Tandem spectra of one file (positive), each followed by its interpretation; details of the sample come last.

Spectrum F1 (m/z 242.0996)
* 84.9596|5
* 102.9709|2
* 112.0368|10 (C3H7NNaO2+)
* 153.0523|10 (C6H10NaO3+ loss of C3H7NO2)
* 197.1677|3
* 202.0387|9
* 203.0527|4
* 224.0891|8 (C9H15NNaO4+ loss of H2O)
* 225.0662|1
* 242.0993|100 (C9H17NNaO5+ precursor)
Result: [M+Na]+ of C9H17NO5; probably pantothenic acid, CC(C)(CO)C(O)C(=O)NCCC(=O)O or a near isomer. RT = 29 s.
Structure candidates for C9H17NO5 [M+Na]+, most likely first: pantothenic acid, CC(C)(CO)C(O)C(=O)NCCC(=O)O 0.45 | other 0.55

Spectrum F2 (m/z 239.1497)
* 57.0703|25 (C4H9+)
* 71.0861|8 (C5H11+)
* 81.0704|6 (C6H9+)
* 87.0445|8 (C4H7O2+)
* 89.0596|100 (C4H9O2+ from *CCOCCO)
* 95.0863|18 (C7H11+)
* 133.0861|35 (C6H13O3+ from *CCOCCOCCO)
* 172.0987|7
* 194.9434|34
* 217.9597|35
Result: [M+H]+ of C10H22O6, probably pentaethylene glycol, OCCOCCOCCOCCOCCO. RT = 51 s.
Structure candidates for C10H22O6 [M+H]+, most likely first: pentaethylene glycol, OCCOCCOCCOCCOCCO 0.74 | other 0.26

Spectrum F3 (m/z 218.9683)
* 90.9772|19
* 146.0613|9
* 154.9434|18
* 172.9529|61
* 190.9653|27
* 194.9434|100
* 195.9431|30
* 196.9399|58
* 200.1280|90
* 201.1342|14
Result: Likely inorganic or metal-containing ion. RT = 53 s

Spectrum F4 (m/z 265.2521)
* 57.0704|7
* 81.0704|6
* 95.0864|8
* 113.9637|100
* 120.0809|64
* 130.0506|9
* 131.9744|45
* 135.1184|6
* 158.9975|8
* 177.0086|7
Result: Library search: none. Formula: undetermined. Small ions: 95.0864 C7H11+, 81.0704 C6H9+, 57.0704 C4H9+. RT = 67 s

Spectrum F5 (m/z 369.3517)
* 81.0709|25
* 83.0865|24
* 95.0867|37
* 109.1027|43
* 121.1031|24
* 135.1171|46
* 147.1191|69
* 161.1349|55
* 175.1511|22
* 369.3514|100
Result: Ion formula C27H45+; adduct and structure open. A better scan would help confirm this. RT = 76 s

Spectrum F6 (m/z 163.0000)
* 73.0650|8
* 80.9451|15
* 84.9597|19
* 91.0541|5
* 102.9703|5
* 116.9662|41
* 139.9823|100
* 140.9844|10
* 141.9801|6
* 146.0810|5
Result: Likely inorganic or metal-containing ion. RT = 91 s

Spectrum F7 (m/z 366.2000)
* 60.0447|69 (C2H6NO+)
* 70.0659|22 (C4H8N+)
* 86.0964|100 (C5H12N+)
* 110.0713|95 (C5H8N3+)
* 120.0807|44 (C8H10N+)
* 173.1285|42 (C8H17N2O2+)
* 175.1193|40
* 207.1153|19 (C16H15+)
* 264.9910|19
* 288.2030|37
Result: Ion formula probably C18H28N3O5+. RT = 125 s.
Structure candidates for C18H27N3O5 [M+H]+, most likely first: Ser-Leu-Phe, CC(C)CC(NC(=O)C(N)CO)C(=O)NC(Cc1ccccc1)C(=O)O 0.20 | Leu-Ser-Phe, CC(C)CC(N)C(=O)NC(CO)C(=O)NC(Cc1ccccc1)C(=O)O 0.15 | Ser-Ile-Phe, CCC(C)C(NC(=O)C(N)CO)C(=O)NC(Cc1ccccc1)C(=O)O 0.06 | Phe-Ser-Ile, CCC(C)C(NC(=O)C(CO)NC(=O)C(N)Cc1ccccc1)C(=O)O 0.04 | Leu-Phe-Ser, CC(C)CC(N)C(=O)NC(Cc1ccccc1)C(=O)NC(CO)C(=O)O 0.04 | other 0.51

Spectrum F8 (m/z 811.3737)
* 110.0712|100 (C5H8N3+)
* 159.0918|38 (C10H11N2+)
* 184.0761|25 (C12H10NO+)
* 195.0901|7
* 296.1540|28
* 306.1221|11
* 324.1504|27
* 499.9151|7
* 587.6747|7
* 772.6691|6
Result: Likely formula C37H50N10O11 ([M+H]+, ion C37H51N10O11+). A better scan would help confirm this. RT = 149 s

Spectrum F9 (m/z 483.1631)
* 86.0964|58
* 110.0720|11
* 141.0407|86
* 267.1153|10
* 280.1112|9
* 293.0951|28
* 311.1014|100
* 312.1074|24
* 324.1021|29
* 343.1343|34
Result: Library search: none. Formula: undetermined. Small ions: 86.0964 C5H12N+. Often a marker: 86.0964 (leucine or isoleucine immonium); isomers are possible. RT = 158 s

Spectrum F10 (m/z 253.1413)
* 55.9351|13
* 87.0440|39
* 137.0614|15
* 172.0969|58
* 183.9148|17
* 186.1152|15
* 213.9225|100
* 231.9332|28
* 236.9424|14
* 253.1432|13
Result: Ion formula probably C14H21O4+. This spectrum alone may not be enough to confirm it. Much of the strong signal is not assigned to this ion. RT = 175 s

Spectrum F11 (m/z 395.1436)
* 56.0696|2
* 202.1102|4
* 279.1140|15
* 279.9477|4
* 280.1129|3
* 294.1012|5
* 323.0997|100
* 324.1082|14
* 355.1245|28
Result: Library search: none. Tentative formulas, best first: C18H23N2O8+ (84% of fragment height). RT = 175 s

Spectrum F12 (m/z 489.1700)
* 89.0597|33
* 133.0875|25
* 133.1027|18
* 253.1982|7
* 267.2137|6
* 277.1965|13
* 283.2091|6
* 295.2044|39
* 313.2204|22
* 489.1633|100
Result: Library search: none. Formula: undetermined. Small ions: 89.0597 C4H9O2+. Often a marker: 89.0597 (polyethylene glycol unit); isomers are possible. RT = 178 s

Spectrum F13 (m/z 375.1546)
* 148.0410|21
* 162.0570|27
* 180.0664|7 (C9H10NO3+)
* 190.0524|18
* 194.0837|9
* 208.0603|39 (C10H10NO4+)
* 222.0759|69 (C11H12NO4+)
* 240.0861|100 (C11H14NO5+)
* 241.0935|8
* 325.1228|23
Result: Likely formula C19H22N2O6 ([M+H]+, ion C19H23N2O6+). RT = 209 s.
Structure candidates for C19H22N2O6 [M+H]+, most likely first: COC(=O)C1=C(C)NC(CO)=C(C(=O)OC)C1c1ccc(NC(C)=O)cc1 (in silico) 0.15 | other 0.85

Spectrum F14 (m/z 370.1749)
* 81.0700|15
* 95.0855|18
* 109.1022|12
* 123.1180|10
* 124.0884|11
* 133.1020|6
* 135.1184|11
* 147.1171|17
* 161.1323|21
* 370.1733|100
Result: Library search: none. Formula: undetermined. Small ions: 161.1323 C12H17+, 147.1171 C11H15+, 133.1020 C10H13+, 109.1022 C8H13+, 95.0855 C7H11+, 81.0700 C6H9+. RT = 213 s

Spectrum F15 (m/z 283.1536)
* 57.0702|39 (C4H9+)
* 69.0706|18 (C5H9+)
* 81.0708|22 (C6H9+)
* 95.0855|49 (C7H11+)
* 109.1023|21 (C8H13+)
* 127.0767|25
* 135.1187|19
* 165.0932|21
* 221.1537|39 (C14H21O2+ loss of CH2O3)
* 239.1640|100 (C14H23O3+ loss of CO2)
Result: Ion formula probably C15H23O5+. RT = 228 s

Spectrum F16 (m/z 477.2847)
* 95.0856|22 (C7H11+)
* 121.1025|11
* 135.1190|12
* 141.0195|10
* 149.1339|10
* 161.1346|14
* 173.1346|11
* 283.2411|100 (C21H31+)
* 284.2440|24
* 301.2508|20 (C21H33O+)
Result: Ion formula probably C27H41O7+. A better scan would help confirm this. RT = 229 s.
Structure candidates, most likely first: CC(OC1OC(C(=O)O)C(O)C(O)C1O)C1CCC2C3CC(O)C4CC(O)CCC4(C)C3CCC12C as [M+H-2H2O]+ 0.15 | CC(=O)C1CCC2C3CCC4CC(OC5OC(C(=O)O)C(O)C(O)C5O)CCC4(C)C3CCC12C as [M+H-H2O]+ (in silico) 0.09 | other 0.76

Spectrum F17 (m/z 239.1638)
* 81.0700|23 (C6H9+)
* 87.0441|79 (C4H7O2+)
* 95.0854|21 (C7H11+)
* 123.0802|22 (C8H11O+)
* 158.0814|25
* 161.1323|20 (C12H17+ loss of C2H6O3)
* 172.0966|100
* 185.1350|21
* 203.1427|21 (C14H19O+ loss of 2 H2O)
* 221.1565|32
Result: Ion formula probably C14H23O3+. RT = 249 s

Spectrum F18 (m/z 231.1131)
* 62.0608|7 (C2H8NO+)
* 87.0439|25 (C4H7O2+)
* 121.0647|11 (C8H9O+)
* 148.0757|20 (C9H10NO+ loss of C4H5NO)
* 172.0966|13
* 175.0773|8
* 188.1098|7
* 189.1050|19
* 203.1182|13 (C12H15N2O+ loss of CO)
* 231.1125|100 (C13H15N2O2+ precursor)
Result: Likely formula C13H14N2O2 ([M+H]+, ion C13H15N2O2+). RT = 250 s

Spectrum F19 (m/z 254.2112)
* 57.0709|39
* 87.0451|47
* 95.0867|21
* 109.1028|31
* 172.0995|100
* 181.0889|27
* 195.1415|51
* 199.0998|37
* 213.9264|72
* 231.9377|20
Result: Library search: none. Formula: undetermined. Small ions: 87.0451 C4H7O2+, 57.0709 C4H9+. RT = 257 s

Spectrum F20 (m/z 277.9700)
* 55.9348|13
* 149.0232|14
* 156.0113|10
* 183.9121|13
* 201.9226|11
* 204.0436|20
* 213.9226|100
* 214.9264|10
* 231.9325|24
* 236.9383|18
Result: Likely inorganic or metal-containing ion. RT = 283 s

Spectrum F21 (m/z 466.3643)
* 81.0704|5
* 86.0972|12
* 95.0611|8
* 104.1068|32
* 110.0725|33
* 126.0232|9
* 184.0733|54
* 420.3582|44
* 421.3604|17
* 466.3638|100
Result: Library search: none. Tentative formulas, best first: C24H53NO5P+ (87% of fragment height). Mass differences fit CH2O2 to 420.3582. Small ions: 104.1068 C5H14NO+, 95.0611 C5H7N2+, 86.0972 C5H12N+, 81.0704 C6H9+. Often a marker: 104.1068 (choline); isomers are possible. RT = 298 s

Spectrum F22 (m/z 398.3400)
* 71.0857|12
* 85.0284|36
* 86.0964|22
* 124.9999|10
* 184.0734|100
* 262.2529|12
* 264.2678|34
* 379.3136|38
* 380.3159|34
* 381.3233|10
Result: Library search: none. Formula: undetermined. Small ions: 86.0964 C5H12N+, 85.0284 C4H5O2+, 71.0857 C5H11+. RT = 300 s

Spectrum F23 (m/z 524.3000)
* 60.0811|3
* 86.0964|13 (C5H12N+)
* 87.0996|3
* 104.1069|11 (C5H14NO+)
* 124.9998|6 (C2H6O4P+)
* 184.0733|100 (C5H15NO4P+)
* 185.0769|26
* 186.0806|7
Result: Tentatively the lipid PC 16:1;O (C24H46NO9P, [M+H]+). RT = 308 s

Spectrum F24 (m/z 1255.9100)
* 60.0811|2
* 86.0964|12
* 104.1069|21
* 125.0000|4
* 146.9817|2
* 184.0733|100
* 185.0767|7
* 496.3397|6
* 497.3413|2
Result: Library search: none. Formula: undetermined. Small ions: 104.1069 C5H14NO+, 86.0964 C5H12N+. Often a marker: 104.1069 (choline); isomers are possible. RT = 309 s

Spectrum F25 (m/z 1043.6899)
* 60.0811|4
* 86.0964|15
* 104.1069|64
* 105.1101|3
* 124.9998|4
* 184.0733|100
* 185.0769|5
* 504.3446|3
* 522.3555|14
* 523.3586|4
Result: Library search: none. Formula: undetermined. Small ions: 104.1069 C5H14NO+, 86.0964 C5H12N+. Often a marker: 104.1069 (choline); isomers are possible. RT = 309 s

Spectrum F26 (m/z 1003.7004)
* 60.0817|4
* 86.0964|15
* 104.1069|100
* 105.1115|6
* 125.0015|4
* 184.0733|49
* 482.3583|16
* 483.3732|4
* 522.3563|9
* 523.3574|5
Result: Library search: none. Formula: undetermined. Small ions: 104.1069 C5H14NO+, 86.0964 C5H12N+. Often a marker: 104.1069 (choline); isomers are possible. RT = 312 s

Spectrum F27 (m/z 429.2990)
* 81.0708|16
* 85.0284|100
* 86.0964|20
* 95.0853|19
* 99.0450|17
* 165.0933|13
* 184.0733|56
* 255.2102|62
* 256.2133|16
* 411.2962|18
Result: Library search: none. Formula: undetermined. Small ions: 99.0450 C5H7O2+, 95.0853 C7H11+, 86.0964 C5H12N+, 85.0284 C4H5O2+, 81.0708 C6H9+. RT = 317 s

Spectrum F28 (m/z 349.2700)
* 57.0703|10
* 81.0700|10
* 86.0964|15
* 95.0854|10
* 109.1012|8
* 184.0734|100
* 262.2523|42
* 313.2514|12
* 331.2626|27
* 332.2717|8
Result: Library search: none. Formula: undetermined. Small ions: 109.1012 C8H13+, 95.0854 C7H11+, 86.0964 C5H12N+, 81.0700 C6H9+, 57.0703 C4H9+. RT = 321 s

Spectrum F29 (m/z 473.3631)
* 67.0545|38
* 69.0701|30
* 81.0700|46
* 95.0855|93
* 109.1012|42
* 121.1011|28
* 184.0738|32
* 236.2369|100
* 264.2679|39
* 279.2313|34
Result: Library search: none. Formula: undetermined. Small ions: 121.1011 C9H13+, 109.1012 C8H13+, 95.0855 C7H11+, 81.0700 C6H9+, 69.0701 C5H9+, 67.0545 C5H7+. RT = 322 s

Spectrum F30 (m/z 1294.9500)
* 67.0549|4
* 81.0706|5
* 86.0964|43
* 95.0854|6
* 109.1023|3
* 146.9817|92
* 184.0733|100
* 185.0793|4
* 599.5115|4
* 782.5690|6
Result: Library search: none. Formula: undetermined. Small ions: 95.0854 C7H11+, 86.0964 C5H12N+, 81.0706 C6H9+. RT = 337 s

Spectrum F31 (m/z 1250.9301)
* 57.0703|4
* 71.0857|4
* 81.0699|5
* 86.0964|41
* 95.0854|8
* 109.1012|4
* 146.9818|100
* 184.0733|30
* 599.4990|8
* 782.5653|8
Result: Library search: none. Formula: undetermined. Small ions: 95.0854 C7H11+, 86.0964 C5H12N+. RT = 339 s

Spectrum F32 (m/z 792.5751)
* 57.0703|3
* 60.0811|2
* 69.0701|3
* 71.0857|3
* 86.0964|23 (C5H12N+)
* 124.9999|4
* 146.9818|20
* 184.0734|100 (C5H15NO4P+)
* 185.0769|5
* 733.5105|2
Result: Ion formula probably C42H83NO10P+. RT = 342 s

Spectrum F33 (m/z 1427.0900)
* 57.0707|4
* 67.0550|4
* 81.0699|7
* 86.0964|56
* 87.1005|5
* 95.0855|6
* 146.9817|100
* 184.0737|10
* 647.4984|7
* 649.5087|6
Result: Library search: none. Formula: undetermined. Small ions: 95.0855 C7H11+, 86.0964 C5H12N+, 81.0699 C6H9+. RT = 351 s

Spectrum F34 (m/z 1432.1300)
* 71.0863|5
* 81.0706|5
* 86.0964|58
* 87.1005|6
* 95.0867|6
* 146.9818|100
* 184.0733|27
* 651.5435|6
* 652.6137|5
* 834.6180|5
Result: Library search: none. Formula: undetermined. Small ions: 86.0964 C5H12N+, 81.0706 C6H9+. RT = 358 s

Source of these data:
Organism: Homo sapiens
Acquired on: Q Exactive
Preparation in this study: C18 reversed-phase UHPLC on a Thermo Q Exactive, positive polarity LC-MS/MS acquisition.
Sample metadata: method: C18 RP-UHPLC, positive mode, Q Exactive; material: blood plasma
Study: ONR HumanStudy
MassIVE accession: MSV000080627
